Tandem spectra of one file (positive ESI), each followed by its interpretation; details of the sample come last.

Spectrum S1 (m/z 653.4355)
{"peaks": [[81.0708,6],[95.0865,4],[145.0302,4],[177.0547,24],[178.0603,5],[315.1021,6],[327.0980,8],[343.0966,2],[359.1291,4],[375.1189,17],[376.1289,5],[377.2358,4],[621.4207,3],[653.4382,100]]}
By mass alone: 81.0708 C6H9+. RT = 6.1 min

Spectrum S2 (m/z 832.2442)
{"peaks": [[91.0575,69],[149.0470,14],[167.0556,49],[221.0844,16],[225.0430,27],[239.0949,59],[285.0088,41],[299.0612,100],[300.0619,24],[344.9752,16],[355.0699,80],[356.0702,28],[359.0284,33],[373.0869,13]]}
Likely siloxane background ion. Estimated probability 0.95. RT = 6.2 min

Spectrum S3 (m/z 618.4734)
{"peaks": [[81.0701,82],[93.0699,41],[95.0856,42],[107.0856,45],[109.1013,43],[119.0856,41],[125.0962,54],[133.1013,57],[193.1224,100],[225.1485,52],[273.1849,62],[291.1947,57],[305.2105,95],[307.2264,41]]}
Ranked ion formulas (unconfirmed): C37H64NO6+ (100% of fragment height). Top candidate: [M+NH4]+ of C37H60O6. If C37H64NO6+: main product ions: 307.2264 C19H31O3+, 305.2105 C19H29O3+, 291.1947 C18H27O3+, 273.1849 C18H25O2+, 225.1485 C13H21O3+, 193.1224 C12H17O2+, 125.0962 C8H13O+, 119.0856 C9H11+, 109.1013 C8H13+, 107.0856 C8H11+, 95.0856 C7H11+, 93.0699 C7H9+, 81.0701 C6H9+. RT = 6.1 min

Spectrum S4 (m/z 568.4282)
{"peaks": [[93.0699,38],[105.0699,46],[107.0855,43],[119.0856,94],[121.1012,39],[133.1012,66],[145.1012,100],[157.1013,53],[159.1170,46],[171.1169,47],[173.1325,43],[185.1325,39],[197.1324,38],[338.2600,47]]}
By mass alone: 173.1325 C13H17+, 171.1169 C13H15+, 159.1170 C12H15+, 157.1013 C12H13+, 145.1012 C11H13+, 119.0856 C9H11+, 107.0855 C8H11+, 105.0699 C8H9+, 93.0699 C7H9+. RT = 6.1 min

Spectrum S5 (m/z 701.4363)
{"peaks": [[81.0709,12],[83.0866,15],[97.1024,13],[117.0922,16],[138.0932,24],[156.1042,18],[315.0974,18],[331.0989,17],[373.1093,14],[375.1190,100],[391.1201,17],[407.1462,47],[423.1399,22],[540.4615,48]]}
Not annotated. RT = 6.1 min

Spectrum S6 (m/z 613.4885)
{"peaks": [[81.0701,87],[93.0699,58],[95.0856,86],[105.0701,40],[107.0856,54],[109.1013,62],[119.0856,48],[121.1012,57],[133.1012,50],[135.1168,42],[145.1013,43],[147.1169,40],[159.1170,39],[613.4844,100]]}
Ranked ion formulas (unconfirmed): C33H65N4O6+ (100% of fragment height). By mass alone: 159.1170 C12H15+, 147.1169 C11H15+, 145.1013 C11H13+, 135.1168 C10H15+, 119.0856 C9H11+, 109.1013 C8H13+, 107.0856 C8H11+, 105.0701 C8H9+, 95.0856 C7H11+, 93.0699 C7H9+, 81.0701 C6H9+. RT = 6.1 min

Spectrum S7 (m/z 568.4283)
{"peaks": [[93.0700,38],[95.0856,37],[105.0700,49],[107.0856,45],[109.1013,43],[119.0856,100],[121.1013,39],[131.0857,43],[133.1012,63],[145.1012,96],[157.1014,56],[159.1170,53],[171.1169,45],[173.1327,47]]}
Ranked ion formulas (unconfirmed): C36H59NO2P+ (100% of fragment height). By mass alone: 173.1327 C13H17+, 171.1169 C13H15+, 159.1170 C12H15+, 157.1014 C12H13+, 145.1012 C11H13+, 131.0857 C10H11+, 119.0856 C9H11+, 109.1013 C8H13+, 107.0856 C8H11+, 105.0700 C8H9+, 95.0856 C7H11+, 93.0700 C7H9+. RT = 6.2 min

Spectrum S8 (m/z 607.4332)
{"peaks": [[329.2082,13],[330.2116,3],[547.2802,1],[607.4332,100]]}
Ion formula probably C37H60NaO5+. RT = 6.4 min.
Peak formulas, by exact mass: 329.2082: C19H30NaO3+ | 607.4332: precursor

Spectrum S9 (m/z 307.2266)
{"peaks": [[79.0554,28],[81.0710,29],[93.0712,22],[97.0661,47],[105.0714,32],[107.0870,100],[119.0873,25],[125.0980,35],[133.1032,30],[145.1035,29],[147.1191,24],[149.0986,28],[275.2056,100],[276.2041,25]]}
Ion formula probably C19H31O3+. This ion alone may not settle the call. Much of the strong signal is not assigned to this ion. RT = 5.9 min

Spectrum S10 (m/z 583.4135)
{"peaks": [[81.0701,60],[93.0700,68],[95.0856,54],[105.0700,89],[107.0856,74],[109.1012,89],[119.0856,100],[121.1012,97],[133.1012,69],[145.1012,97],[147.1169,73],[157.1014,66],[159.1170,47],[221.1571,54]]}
Ion formula probably C40H55O3+. This ion alone may not settle the call. Estimated probability 0.74. RT = 6.0 min.
Peak formulas, by exact mass: 81.0701: C6H9+ | 93.0700: C7H9+ | 95.0856: C7H11+ | 105.0700: C8H9+ | 107.0856: C8H11+ | 109.1012: C8H13+ | 119.0856: C9H11+ | 145.1012: C11H13+ | 147.1169: C11H15+ | 157.1014: C12H13+ | 159.1170: C12H15+

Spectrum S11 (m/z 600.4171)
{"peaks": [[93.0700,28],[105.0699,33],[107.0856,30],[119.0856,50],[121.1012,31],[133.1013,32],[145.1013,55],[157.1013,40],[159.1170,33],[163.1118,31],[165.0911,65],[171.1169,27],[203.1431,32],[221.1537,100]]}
Ranked ion formulas (unconfirmed): C36H59NO4P+ (100% of fragment height). By mass alone: 171.1169 C13H15+, 159.1170 C12H15+, 157.1013 C12H13+, 145.1013 C11H13+, 119.0856 C9H11+, 107.0856 C8H11+, 105.0699 C8H9+, 93.0700 C7H9+. RT = 5.8 min

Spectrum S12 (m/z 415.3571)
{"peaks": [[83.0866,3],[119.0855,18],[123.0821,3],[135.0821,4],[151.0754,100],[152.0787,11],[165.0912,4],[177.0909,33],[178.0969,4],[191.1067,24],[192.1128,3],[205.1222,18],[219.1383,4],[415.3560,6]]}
Ion formula probably C28H47O2+. Class: Prenol lipids. Estimated probability 0.87. RT = 6.5 min.
Candidates for C28H46O2 [M+H]+, with the chance of each: CC(C)=CCCC(C)CCCC(C)CCCC1(C)CCc2cc(O)c(C)c(C)c2O1: 28% | CC(C)=CCCC(C)CCCC(C)CCCC1(C)CCc2c(C)c(O)cc(C)c2O1: 13% | something else: 59%
Peak formulas, by exact mass: 119.0855: C9H11+ | 151.0754: C9H11O2+ | 165.0912: C10H13O2+ | 177.0909: C11H13O2+ | 191.1067: C12H15O2+ | 205.1222: C13H17O2+ | 415.3560: precursor

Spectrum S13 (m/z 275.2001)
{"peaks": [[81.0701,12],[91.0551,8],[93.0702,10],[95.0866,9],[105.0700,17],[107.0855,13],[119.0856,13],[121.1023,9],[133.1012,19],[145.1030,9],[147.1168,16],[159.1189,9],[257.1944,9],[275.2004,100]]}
Ranked ion formulas (unconfirmed): C18H27O2+ (47% of fragment height). By mass alone: 147.1168 C11H15+, 119.0856 C9H11+, 107.0855 C8H11+, 105.0700 C8H9+, 93.0702 C7H9+, 91.0551 C7H7+, 81.0701 C6H9+. RT = 5.9 min

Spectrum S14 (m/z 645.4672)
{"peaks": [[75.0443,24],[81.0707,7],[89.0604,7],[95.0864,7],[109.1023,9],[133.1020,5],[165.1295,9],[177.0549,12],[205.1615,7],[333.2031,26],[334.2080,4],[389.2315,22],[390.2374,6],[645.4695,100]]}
Ion formula probably C37H66NaO7+. This scan alone may not settle the call. Estimated probability 0.67. RT = 6.5 min.
Candidates for C37H66O7 [M+Na]+, with the chance of each: Bullatacin, CCCCCCCCCCC(O)C1CCC(C2CCC(C(O)CCCCCCCCCCC(O)CC3=CC(C)OC3=O)O2)O1: 16% | Squamocin, CCCCCCC(O)CCCC(O)C1CCC(C2CCC(C(O)CCCCCCCCCCCCC3=CC(C)OC3=O)O2)O1: 6% | Bullatacinone, CCCCCCCCCCC(O)C1CCC(C2CCC(C(O)CCCCCCCCCCC3CC(CC(C)=O)C(=O)O3)O2)O1: 4% | something else: 74%
Peak formulas, by exact mass: 75.0443: C3H7O2+ | 81.0707: C6H9+ | 95.0864: C7H11+ | 177.0549: C10H9O3+ | 333.2031: C18H30NaO4+ | 389.2315: C21H34NaO5+ | 645.4695: precursor

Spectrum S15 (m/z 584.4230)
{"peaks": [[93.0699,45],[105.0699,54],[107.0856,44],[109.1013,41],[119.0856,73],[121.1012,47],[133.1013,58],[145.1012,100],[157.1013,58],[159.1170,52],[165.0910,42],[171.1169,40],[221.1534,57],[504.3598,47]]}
By mass alone: 171.1169 C13H15+, 159.1170 C12H15+, 157.1013 C12H13+, 145.1012 C11H13+, 119.0856 C9H11+, 109.1013 C8H13+, 107.0856 C8H11+, 105.0699 C8H9+, 93.0699 C7H9+. RT = 5.9 min

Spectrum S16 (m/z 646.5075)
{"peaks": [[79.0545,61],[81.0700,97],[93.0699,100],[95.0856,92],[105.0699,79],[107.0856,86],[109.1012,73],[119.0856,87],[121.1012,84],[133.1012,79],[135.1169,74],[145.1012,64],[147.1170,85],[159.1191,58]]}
Ranked ion formulas (unconfirmed): C39H68NO6+ (95% of fragment height). By mass alone: 147.1170 C11H15+, 145.1012 C11H13+, 135.1169 C10H15+, 119.0856 C9H11+, 109.1012 C8H13+, 107.0856 C8H11+, 105.0699 C8H9+, 95.0856 C7H11+, 93.0699 C7H9+, 81.0700 C6H9+, 79.0545 C6H7+. RT = 6.0 min

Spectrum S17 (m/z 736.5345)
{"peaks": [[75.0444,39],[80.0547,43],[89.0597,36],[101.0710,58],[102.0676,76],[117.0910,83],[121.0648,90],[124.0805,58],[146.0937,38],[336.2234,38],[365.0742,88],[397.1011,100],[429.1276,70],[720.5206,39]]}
Ion formula probably C40H75NNaO9+. This scan alone may not settle the call. RT = 6.3 min

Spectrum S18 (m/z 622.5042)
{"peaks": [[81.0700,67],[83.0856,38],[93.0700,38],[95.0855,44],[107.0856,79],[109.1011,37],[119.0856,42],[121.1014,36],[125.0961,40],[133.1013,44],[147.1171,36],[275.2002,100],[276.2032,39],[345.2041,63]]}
Ranked ion formulas (unconfirmed): C37H68NO6+ (81% of fragment height). Top candidate: [M+NH4]+ of C37H64O6. If C37H68NO6+: main product ions: 275.2002 C18H27O2+, 147.1171 C11H15+, 125.0961 C8H13O+, 119.0856 C9H11+, 109.1011 C8H13+, 107.0856 C8H11+, 95.0855 C7H11+, 93.0700 C7H9+, 83.0856 C6H11+, 81.0700 C6H9+. RT = 6.1 min

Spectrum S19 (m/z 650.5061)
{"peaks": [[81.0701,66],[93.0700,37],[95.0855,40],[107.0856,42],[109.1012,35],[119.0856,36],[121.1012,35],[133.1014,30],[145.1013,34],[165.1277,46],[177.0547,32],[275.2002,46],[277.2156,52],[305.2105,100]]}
By mass alone: 165.1277 C11H17O+, 145.1013 C11H13+, 119.0856 C9H11+, 109.1012 C8H13+, 107.0856 C8H11+, 95.0855 C7H11+, 93.0700 C7H9+, 81.0701 C6H9+. RT = 6.0 min

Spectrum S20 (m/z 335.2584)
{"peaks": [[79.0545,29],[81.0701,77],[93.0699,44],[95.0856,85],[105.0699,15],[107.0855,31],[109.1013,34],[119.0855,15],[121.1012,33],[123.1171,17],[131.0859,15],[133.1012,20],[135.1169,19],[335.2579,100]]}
A weak lead: MG 18:3, C21H36O4, [M+H-H2O]+. Estimated probability 0.68. RT = 6.0 min.
Peak formulas, by exact mass: 79.0545: C6H7+ | 81.0701: C6H9+ | 93.0699: C7H9+ | 95.0856: C7H11+ | 105.0699: C8H9+ | 107.0855: C8H11+ | 109.1013: C8H13+ | 119.0855: C9H11+ | 123.1171: C9H15+ | 131.0859: C10H11+ | 135.1169: C10H15+ | 335.2579: precursor

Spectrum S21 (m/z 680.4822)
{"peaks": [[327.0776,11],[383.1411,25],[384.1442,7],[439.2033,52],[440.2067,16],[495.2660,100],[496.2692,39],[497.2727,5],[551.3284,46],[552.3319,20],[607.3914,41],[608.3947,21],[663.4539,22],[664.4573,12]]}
Likely Tris(2,4-di-tert-butylphenyl)phosphate, CC(C)(C)c1ccc(OP(=O)(Oc2ccc(C(C)(C)C)cc2C(C)(C)C)Oc2ccc(C(C)(C)C)cc2C(C)(C)C)c(C(C)(C)C)c1 (C42H63O4P, [M+NH4]+). Class: Organic phosphoric acids and derivatives. Estimated probability 0.85. RT = 5.9 min.
Candidates for C42H63O4P [M+NH4]+, with the chance of each: Tris(2,4-di-tert-butylphenyl)phosphate, CC(C)(C)c1ccc(OP(=O)(Oc2ccc(C(C)(C)C)cc2C(C)(C)C)Oc2ccc(C(C)(C)C)cc2C(C)(C)C)c(C(C)(C)C)c1: 85% | something else: 15%
Peak formulas, by exact mass: 327.0776: C18H16O4P+ | 383.1411: C22H24O4P+ | 439.2033: C26H32O4P+ | 495.2660: C30H40O4P+ loss of C12H27N | 551.3284: C34H48O4P+ loss of C8H19N | 607.3914: C38H56O4P+ loss of C4H11N | 663.4539: C42H64O4P+ loss of NH3

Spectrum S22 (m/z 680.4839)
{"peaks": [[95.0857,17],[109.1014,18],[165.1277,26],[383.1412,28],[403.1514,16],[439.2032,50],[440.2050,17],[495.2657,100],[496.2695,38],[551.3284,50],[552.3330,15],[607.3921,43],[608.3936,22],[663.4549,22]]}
Likely Tris(2,4-di-tert-butylphenyl)phosphate, CC(C)(C)c1ccc(OP(=O)(Oc2ccc(C(C)(C)C)cc2C(C)(C)C)Oc2ccc(C(C)(C)C)cc2C(C)(C)C)c(C(C)(C)C)c1 (C42H63O4P, [M+NH4]+). Class: Organic phosphoric acids and derivatives. Estimated probability 0.81. RT = 6.0 min.
Candidates for C42H63O4P [M+NH4]+, with the chance of each: Tris(2,4-di-tert-butylphenyl)phosphate, CC(C)(C)c1ccc(OP(=O)(Oc2ccc(C(C)(C)C)cc2C(C)(C)C)Oc2ccc(C(C)(C)C)cc2C(C)(C)C)c(C(C)(C)C)c1: 81% | something else: 19%
Peak formulas, by exact mass: 95.0857: C7H11+ | 109.1014: C8H13+ | 165.1277: C11H17O+ | 383.1412: C22H24O4P+ | 439.2032: C26H32O4P+ | 495.2657: C30H40O4P+ loss of C12H27N | 551.3284: C34H48O4P+ loss of C8H19N | 607.3921: C38H56O4P+ loss of C4H11N | 663.4549: C42H64O4P+ loss of NH3

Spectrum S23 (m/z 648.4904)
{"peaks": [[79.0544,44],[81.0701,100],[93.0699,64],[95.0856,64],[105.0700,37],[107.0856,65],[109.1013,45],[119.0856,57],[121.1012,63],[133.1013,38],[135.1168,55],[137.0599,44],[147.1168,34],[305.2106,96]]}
By mass alone: 147.1168 C11H15+, 135.1168 C10H15+, 119.0856 C9H11+, 109.1013 C8H13+, 107.0856 C8H11+, 105.0700 C8H9+, 95.0856 C7H11+, 93.0699 C7H9+, 81.0701 C6H9+, 79.0544 C6H7+. RT = 6.1 min

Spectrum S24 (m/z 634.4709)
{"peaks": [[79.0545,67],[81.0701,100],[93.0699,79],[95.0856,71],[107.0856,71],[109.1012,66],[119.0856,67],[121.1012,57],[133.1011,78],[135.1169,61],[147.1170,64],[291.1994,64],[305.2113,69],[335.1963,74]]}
Ranked ion formulas (unconfirmed): C34H68NO7S+ (95% of fragment height); C37H64NO7+ (95% of fragment height). By mass alone: 147.1170 C11H15+, 135.1169 C10H15+, 119.0856 C9H11+, 109.1012 C8H13+, 107.0856 C8H11+, 95.0856 C7H11+, 93.0699 C7H9+, 81.0701 C6H9+, 79.0545 C6H7+. RT = 6.0 min

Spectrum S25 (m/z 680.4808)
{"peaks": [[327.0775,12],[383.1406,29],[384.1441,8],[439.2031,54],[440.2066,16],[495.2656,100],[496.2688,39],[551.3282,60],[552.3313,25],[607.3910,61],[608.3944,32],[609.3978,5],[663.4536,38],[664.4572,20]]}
Likely Tris(2,4-di-tert-butylphenyl)phosphate, CC(C)(C)c1ccc(OP(=O)(Oc2ccc(C(C)(C)C)cc2C(C)(C)C)Oc2ccc(C(C)(C)C)cc2C(C)(C)C)c(C(C)(C)C)c1 (C42H63O4P, [M+NH4]+). Class: Organic phosphoric acids and derivatives. Estimated probability 0.86. RT = 5.9 min.
Candidates for C42H63O4P [M+NH4]+, with the chance of each: Tris(2,4-di-tert-butylphenyl)phosphate, CC(C)(C)c1ccc(OP(=O)(Oc2ccc(C(C)(C)C)cc2C(C)(C)C)Oc2ccc(C(C)(C)C)cc2C(C)(C)C)c(C(C)(C)C)c1: 86% | something else: 14%
Peak formulas, by exact mass: 327.0775: C18H16O4P+ | 383.1406: C22H24O4P+ | 439.2031: C26H32O4P+ | 495.2656: C30H40O4P+ loss of C12H27N | 551.3282: C34H48O4P+ loss of C8H19N | 607.3910: C38H56O4P+ loss of C4H11N | 663.4536: C42H64O4P+ loss of NH3

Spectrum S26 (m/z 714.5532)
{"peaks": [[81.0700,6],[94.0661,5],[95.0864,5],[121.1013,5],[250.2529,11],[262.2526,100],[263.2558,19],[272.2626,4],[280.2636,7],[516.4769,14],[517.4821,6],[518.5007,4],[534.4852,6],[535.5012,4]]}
A weak lead: HexCer 34:2;O3, C40H75NO9, [M+H]+. Estimated probability 0.51. RT = 6.4 min.
Peak formulas, by exact mass: 81.0700: C6H9+ | 94.0661: C6H8N+ | 95.0864: C7H11+ | 250.2529: C17H32N+ | 262.2526: C18H32N+ | 280.2636: C18H34NO+ | 516.4769: C34H62NO2+ loss of C6H14O7 | 534.4852: C34H64NO3+ loss of C6H12O6

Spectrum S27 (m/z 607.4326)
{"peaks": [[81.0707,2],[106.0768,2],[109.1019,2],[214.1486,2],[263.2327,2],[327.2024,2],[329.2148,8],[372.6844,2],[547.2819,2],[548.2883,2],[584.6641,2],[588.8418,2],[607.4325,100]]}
By mass alone: 109.1019 C8H13+, 81.0707 C6H9+. RT = 6.5 min

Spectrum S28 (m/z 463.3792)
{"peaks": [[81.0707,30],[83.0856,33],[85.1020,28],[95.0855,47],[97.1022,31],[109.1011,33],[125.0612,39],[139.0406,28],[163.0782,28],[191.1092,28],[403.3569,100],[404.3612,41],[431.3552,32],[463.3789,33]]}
Ion formula probably C29H51O4+. RT = 6.0 min

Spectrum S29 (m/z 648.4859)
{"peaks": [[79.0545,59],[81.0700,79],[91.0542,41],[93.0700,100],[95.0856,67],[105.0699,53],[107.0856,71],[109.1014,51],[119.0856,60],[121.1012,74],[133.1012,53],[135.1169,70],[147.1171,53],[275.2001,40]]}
Ranked ion formulas (unconfirmed): C38H66NO7+ (100% of fragment height); C35H70NO7S+ (100% of fragment height). By mass alone: 147.1171 C11H15+, 135.1169 C10H15+, 119.0856 C9H11+, 109.1014 C8H13+, 107.0856 C8H11+, 105.0699 C8H9+, 95.0856 C7H11+, 93.0700 C7H9+, 91.0542 C7H7+, 81.0700 C6H9+, 79.0545 C6H7+. RT = 6.1 min

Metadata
Organism or sample type: Zea mays with Bacillus subtilis
Acquired on: Q-Exactive
Preparation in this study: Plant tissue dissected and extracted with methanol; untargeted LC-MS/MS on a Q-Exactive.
Extract: methanol
Treatment: Bacillus subtilis inoculation
Material: corn plant tissue
Dataset: Corn-Bacillus Interaction V
